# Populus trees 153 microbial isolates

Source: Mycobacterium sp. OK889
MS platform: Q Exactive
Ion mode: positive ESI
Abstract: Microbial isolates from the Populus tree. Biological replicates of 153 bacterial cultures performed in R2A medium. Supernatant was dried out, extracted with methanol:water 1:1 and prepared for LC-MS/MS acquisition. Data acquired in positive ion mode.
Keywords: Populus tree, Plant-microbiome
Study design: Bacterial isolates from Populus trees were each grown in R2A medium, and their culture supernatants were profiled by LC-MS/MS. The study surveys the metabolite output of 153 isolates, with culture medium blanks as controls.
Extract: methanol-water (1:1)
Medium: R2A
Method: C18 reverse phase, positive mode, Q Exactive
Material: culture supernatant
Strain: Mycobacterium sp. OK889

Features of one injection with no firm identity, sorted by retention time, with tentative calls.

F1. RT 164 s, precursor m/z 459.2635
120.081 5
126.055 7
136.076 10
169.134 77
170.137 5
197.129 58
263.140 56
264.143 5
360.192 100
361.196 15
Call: Fragments with one fitting formula: 169.134 C9H17N2O+, 126.055 C6H8NO2+. Formula: undetermined. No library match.

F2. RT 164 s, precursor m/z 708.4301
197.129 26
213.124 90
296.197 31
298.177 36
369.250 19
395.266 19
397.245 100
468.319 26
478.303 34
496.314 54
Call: Fragments: 496.314 C24H42N5O6+, 397.245 C19H33N4O5+, 296.197 C15H26N3O3+, 213.124 C10H17N2O3+. Likely CC(C)C(NC(=O)C(NC(=O)C1CCCN1C(=O)C(N)C(C)O)C(C)C)C(=O)NC(C(=O)N1CCCC1C(=O)N1CCCC1C(=O)O)C(C)C or a close isomer (C34H57N7O9, [M+H]+). (p = 0.80).
Candidates for C34H57N7O9 [M+H]+, with the chance of each: 0.80 CC(C)C(NC(=O)C(NC(=O)C1CCCN1C(=O)C(N)C(C)O)C(C)C)C(=O)NC(C(=O)N1CCCC1C(=O)N1CCCC1C(=O)O)C(C)C | 0.20 something else

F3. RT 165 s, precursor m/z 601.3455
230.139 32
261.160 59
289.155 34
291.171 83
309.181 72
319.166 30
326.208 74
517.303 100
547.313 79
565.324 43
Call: Mass differences fit 2 H2O to 565.324, 3 H2O to 547.313. Peaks explained: 547.313 C28H43N4O7+, 291.171 C16H23N2O3+. C28H49N4O10+; most likely C28H48N4O10 as [M+H]+. No structure assigned. (p = 0.72)

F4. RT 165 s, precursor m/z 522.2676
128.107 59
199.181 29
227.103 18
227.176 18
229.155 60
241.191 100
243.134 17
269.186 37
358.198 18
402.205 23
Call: Fragments with one fitting formula: 128.107 C7H14NO+. Formula: undetermined. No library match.

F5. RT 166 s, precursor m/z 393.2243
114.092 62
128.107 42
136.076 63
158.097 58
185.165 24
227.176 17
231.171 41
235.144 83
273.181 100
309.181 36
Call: Mass differences fit C6H10O5 to 231.171. Fragments with one fitting formula: 158.097 C11H12N+, 128.107 C7H14NO+, 114.092 C6H12NO+. Formula: undetermined. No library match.

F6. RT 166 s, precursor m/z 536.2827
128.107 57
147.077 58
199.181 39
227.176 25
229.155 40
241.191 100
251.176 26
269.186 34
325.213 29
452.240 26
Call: Ion formula probably C23H42N3O11+. This scan alone may not settle the call. (p = 0.68)

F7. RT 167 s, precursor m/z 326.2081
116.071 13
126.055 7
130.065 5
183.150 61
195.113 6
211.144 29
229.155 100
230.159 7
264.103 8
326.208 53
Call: Fragment formulas: 229.155 C11H21N2O3+, 211.144 C11H19N2O2+, 183.150 C10H19N2O+, 116.071 C5H10NO2+. Tentatively Pro-Pro-Ile, CCC(C)C(NC(=O)C1CCCN1C(=O)C1CCCN1)C(=O)O or a related isomer (C16H27N3O4, [M+H]+). Class: Polypeptides. (p = 0.51).
Candidates for C16H27N3O4 [M+H]+, with the chance of each: 0.20 Pro-Ile-Pro, CCC(C)C(NC(=O)C1CCCN1)C(=O)N1CCCC1C(=O)O | 0.11 Pro-Pro-Ile, CCC(C)C(NC(=O)C1CCCN1C(=O)C1CCCN1)C(=O)O | 0.08 Pro-Leu-Pro, CC(C)CC(NC(=O)C1CCCN1)C(=O)N1CCCC1C(=O)O | 0.05 Pro-Pro-Leu, CC(C)CC(NC(=O)C1CCCN1C(=O)C1CCCN1)C(=O)O | 0.56 something else

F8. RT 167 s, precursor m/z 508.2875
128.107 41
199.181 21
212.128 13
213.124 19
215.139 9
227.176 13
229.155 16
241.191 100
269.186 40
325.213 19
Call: Fragments with one fitting formula: 128.107 C7H14NO+. Candidate ion formulas, none certain: C22H42N3O10+ 0.18. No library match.

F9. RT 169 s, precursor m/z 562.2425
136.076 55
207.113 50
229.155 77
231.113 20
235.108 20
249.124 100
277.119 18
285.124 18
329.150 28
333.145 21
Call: Formula: undetermined. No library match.

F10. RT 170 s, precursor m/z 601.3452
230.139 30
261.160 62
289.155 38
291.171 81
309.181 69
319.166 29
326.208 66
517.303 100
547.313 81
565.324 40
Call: Mass differences fit 2 H2O to 565.324, 3 H2O to 547.313. Main product ions: 565.324 C28H45N4O8+, 547.313 C28H43N4O7+, 326.208 C16H28N3O4+, 309.181 C16H25N2O4+, 291.171 C16H23N2O3+, 261.160 C15H21N2O2+. C28H49N4O10+; most likely C28H48N4O10 as [M+H]+. No structure assigned. (p = 0.72)

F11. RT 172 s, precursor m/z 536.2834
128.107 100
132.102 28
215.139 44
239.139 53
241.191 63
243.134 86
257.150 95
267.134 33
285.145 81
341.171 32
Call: Ion formula probably C23H42N3O11+. This scan alone may not settle the call. (p = 0.67)

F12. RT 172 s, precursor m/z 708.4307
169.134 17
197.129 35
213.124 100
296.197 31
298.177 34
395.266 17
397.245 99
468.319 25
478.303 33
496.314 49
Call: Assigned ions: 496.314 C24H42N5O6+, 468.319 C23H42N5O5+, 397.245 C19H33N4O5+, 296.197 C15H26N3O3+, 213.124 C10H17N2O3+, 197.129 C10H17N2O2+. Likely CC(C)C(NC(=O)C(NC(=O)C1CCCN1C(=O)C(N)C(C)O)C(C)C)C(=O)NC(C(=O)N1CCCC1C(=O)N1CCCC1C(=O)O)C(C)C or a close isomer (C34H57N7O9, [M+H]+). Class: Polypeptides. (p = 0.79).
Candidates for C34H57N7O9 [M+H]+, with the chance of each: 0.79 CC(C)C(NC(=O)C(NC(=O)C1CCCN1C(=O)C(N)C(C)O)C(C)C)C(=O)NC(C(=O)N1CCCC1C(=O)N1CCCC1C(=O)O)C(C)C | 0.21 something else

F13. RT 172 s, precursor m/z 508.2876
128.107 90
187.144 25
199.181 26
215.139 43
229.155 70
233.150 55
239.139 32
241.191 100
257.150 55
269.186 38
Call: Fragments with one fitting formula: 128.107 C7H14NO+. Candidate ion formulas, none certain: C22H42N3O10+ 0.15. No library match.

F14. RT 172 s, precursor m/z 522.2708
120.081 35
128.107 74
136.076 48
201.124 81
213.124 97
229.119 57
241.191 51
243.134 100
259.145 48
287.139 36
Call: Ion formula probably C27H40NO9+. The call may need more than this one scan. Some main peaks are unassigned, so the spectrum may be mixed.

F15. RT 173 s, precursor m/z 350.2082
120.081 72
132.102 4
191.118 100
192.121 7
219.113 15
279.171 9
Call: Assigned ions: 279.171 C15H23N2O3+, 219.113 C12H15N2O2+, 191.118 C11H15N2O+, 132.102 C6H14NO2+. Tentatively Ala-Phe-Leu, CC(C)CC(NC(=O)C(Cc1ccccc1)NC(=O)C(C)N)C(=O)O or a related isomer (C18H27N3O4, [M+H]+). (p = 0.51).
Candidates for C18H27N3O4 [M+H]+, with the chance of each: 0.11 Ala-Phe-Leu, CC(C)CC(NC(=O)C(Cc1ccccc1)NC(=O)C(C)N)C(=O)O | 0.06 Ala-Phe-Ile, CCC(C)C(NC(=O)C(Cc1ccccc1)NC(=O)C(C)N)C(=O)O | 0.83 something else
